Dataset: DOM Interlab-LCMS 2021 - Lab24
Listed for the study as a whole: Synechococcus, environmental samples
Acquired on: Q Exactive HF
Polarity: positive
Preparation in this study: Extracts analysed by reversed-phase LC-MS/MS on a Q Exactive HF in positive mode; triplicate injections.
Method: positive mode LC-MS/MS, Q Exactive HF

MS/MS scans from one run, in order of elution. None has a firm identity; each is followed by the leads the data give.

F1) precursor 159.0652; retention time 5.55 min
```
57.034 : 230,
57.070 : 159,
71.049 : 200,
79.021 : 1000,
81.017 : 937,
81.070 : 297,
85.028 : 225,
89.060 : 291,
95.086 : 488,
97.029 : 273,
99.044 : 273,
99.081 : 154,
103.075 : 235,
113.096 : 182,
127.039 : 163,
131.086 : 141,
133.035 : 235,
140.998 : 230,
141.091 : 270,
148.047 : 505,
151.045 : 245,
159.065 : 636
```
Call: C7H11O4+; most likely C7H10O4 as [M+H]+. No structure assigned.

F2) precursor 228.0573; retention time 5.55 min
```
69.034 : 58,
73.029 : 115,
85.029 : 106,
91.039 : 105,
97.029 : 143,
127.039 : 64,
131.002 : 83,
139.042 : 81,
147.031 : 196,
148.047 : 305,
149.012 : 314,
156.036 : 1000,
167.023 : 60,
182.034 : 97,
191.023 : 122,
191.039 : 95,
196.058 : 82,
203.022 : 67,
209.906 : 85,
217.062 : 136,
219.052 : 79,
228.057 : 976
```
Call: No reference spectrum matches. No confident formula. Small ions: 73.029 C3H5O2+.

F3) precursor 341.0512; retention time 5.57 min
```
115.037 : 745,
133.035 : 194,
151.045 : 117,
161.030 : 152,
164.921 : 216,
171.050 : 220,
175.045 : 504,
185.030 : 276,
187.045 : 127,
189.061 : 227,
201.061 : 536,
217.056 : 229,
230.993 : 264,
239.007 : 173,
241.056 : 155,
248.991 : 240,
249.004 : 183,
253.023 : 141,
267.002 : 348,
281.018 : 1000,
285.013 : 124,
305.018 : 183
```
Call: Ion formula probably C9H18NaO10S+.

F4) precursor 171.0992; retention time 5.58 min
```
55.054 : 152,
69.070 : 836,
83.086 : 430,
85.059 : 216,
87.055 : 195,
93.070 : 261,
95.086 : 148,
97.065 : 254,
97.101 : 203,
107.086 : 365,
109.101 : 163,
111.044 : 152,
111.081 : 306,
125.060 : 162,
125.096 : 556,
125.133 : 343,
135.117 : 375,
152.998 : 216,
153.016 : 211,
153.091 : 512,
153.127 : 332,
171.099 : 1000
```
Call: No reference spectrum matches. No confident formula. Small ions: 125.060 C7H9O2+, 111.044 C6H7O2+, 97.065 C6H9O+.

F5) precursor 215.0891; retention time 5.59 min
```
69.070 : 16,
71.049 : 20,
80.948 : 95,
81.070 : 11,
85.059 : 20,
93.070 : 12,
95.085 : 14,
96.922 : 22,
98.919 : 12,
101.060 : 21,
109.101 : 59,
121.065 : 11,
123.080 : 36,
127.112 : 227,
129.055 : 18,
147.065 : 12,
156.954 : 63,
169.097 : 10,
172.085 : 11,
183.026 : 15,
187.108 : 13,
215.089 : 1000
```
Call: Ion formula probably C8H16NaO5+. The call may need more than this one scan. Confidence 0.74.
Peaks: 69.070 C5H9+; 71.049 C4H7O+; 81.070 C6H9+; 93.070 C7H9+; 95.085 C7H11+; 101.060 C5H9O2+; 121.065 C8H9O+; 123.080 C8H11O+; 129.055 C6H9O3+; 147.065 C6H11O4+; 215.089 C8H16NaO5+ precursor

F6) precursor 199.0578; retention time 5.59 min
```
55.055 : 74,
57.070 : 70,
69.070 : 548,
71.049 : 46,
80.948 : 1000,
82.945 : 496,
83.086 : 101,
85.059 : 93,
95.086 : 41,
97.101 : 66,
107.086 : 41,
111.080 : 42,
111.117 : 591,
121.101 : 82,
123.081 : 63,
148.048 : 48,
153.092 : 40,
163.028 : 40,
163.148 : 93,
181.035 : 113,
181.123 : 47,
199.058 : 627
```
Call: Ion formula probably C7H12NaO5+. Much of the strong signal is not assigned to this ion.

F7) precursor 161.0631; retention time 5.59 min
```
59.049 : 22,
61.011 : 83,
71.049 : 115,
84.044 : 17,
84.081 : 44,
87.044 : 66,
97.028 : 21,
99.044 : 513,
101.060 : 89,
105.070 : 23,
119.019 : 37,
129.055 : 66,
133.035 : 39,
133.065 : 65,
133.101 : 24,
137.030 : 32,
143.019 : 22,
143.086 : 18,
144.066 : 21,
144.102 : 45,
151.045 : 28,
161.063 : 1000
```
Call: Ion formula probably C7H13O2S+. The call may need more than this one scan. Confidence 0.70.
Peaks: 59.049 C3H7O+; 61.011 C2H5S+; 71.049 C4H7O+; 87.044 C4H7O2+; 97.028 C5H5O2+; 99.044 C5H7O2+; 101.060 C5H9O2+; 161.063 C7H13O2S+ precursor

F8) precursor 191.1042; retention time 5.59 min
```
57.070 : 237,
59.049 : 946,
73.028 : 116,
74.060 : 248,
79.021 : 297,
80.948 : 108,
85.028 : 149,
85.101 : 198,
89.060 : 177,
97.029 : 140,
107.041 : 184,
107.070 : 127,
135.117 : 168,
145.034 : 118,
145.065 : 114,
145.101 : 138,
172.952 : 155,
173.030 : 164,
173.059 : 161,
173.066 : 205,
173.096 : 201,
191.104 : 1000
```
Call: Ion formula probably C10H16NaO2+. This scan alone may not settle the call.

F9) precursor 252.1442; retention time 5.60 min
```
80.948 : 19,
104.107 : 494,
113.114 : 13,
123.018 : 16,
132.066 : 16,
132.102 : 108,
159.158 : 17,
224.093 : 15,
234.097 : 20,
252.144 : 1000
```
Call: C10H22NO6+; most likely C10H22NO6 as [M]+. No structure assigned. Confidence 0.79.
Peaks: 104.107 C5H14NO+; 132.102 C6H14NO2+; 252.144 C10H22NO6+ precursor
Chance of each structure for C10H22NO6 [M]+: 0.20 C[N+](C)(C)CCOC(=O)C(O)C(O)C(O)CO (in silico); 0.80 other

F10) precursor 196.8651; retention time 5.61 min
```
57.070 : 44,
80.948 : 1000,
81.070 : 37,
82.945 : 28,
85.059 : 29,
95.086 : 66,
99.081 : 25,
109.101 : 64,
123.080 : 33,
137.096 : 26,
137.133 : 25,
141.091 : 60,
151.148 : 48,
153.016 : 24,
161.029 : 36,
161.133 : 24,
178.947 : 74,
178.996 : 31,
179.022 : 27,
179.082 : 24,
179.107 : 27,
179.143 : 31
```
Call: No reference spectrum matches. No confident formula.

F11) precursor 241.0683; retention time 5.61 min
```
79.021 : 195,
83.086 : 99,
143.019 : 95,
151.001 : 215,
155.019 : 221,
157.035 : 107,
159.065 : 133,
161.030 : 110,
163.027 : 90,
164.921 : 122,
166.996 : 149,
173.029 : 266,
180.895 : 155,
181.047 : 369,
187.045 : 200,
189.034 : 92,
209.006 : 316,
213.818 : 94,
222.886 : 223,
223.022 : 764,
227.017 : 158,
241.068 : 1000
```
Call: The ion is C9H14NaO6+.

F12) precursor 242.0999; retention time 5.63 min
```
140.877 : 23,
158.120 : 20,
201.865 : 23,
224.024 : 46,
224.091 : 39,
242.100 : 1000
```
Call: The ion is C9H17NNaO5+. This ion alone may not settle the call.

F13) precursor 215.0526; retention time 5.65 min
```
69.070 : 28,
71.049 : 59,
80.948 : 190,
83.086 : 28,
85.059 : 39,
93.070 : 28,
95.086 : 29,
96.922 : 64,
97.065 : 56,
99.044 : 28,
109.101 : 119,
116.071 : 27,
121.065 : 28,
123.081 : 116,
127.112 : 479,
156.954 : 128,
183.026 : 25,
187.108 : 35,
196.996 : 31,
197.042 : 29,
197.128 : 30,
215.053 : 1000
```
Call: Ion formula probably C7H12NaO6+.

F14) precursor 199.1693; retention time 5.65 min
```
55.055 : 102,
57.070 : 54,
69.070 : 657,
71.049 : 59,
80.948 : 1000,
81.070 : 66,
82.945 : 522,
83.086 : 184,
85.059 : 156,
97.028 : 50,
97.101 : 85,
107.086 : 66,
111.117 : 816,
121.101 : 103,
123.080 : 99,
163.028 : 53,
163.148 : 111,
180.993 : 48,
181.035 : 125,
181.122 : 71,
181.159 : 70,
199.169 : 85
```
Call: The ion is C12H23O2+. Confidence 1.00.
Peaks: 55.055 C4H7+; 57.070 C4H9+; 69.070 C5H9+; 71.049 C4H7O+; 81.070 C6H9+; 83.086 C6H11+; 97.101 C7H13+; 107.086 C8H11+; 111.117 C8H15+; 121.101 C9H13+; 163.148 C12H19+; 181.159 C12H21O+; 199.169 C12H23O2+ precursor

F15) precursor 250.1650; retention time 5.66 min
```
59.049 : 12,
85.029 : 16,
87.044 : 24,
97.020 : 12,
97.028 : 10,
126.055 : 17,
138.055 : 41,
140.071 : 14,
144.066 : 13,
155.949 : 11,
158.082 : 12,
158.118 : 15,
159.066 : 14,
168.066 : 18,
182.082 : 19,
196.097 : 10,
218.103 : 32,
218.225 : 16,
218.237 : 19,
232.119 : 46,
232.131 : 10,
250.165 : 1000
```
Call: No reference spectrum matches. No confident formula. Small ions: 158.118 C8H16NO2+, 87.044 C4H7O2+, 59.049 C3H7O+.
